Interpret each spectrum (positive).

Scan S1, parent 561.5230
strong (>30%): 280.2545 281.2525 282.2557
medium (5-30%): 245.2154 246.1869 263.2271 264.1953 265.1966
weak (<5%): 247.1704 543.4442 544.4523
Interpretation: Tentative composition C36H67N2O2+. What was isolated is the M+2 isotope of that ion. Eluted at 21.3 min.

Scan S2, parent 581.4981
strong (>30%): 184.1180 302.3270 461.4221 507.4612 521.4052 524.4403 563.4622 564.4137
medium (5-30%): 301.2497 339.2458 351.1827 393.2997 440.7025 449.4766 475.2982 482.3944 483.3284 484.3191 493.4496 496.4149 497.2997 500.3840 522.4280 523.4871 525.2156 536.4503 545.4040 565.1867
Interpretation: Tentative composition C36H66N2NaO2+. This ion alone may not settle the call. Eluted at 21.3 min.

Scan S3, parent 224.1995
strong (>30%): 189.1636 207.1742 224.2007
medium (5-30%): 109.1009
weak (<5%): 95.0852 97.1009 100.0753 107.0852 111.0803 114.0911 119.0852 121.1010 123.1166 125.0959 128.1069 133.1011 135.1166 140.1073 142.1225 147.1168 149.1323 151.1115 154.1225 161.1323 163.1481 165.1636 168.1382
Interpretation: Peaks explained: 207.1742 C14H23O+, 189.1636 C14H21+, 165.1636 C12H21+, 128.1069 C7H14NO+, 123.1166 C9H15+, 109.1009 C8H13+. A weak lead: FA 14:2 amide, C14H25NO, [M+H]+. Eluted at 21.4 min.

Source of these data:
Organism: Homo sapiens
Mass spectrometer: LTQ Orbitrap Velos
Preparation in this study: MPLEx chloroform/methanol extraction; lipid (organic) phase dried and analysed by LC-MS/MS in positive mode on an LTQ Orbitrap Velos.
Method: lipidomics, positive mode
Time: 12 hours
Treatment: mock infection
Material: Calu-3 2B4 cells
Project: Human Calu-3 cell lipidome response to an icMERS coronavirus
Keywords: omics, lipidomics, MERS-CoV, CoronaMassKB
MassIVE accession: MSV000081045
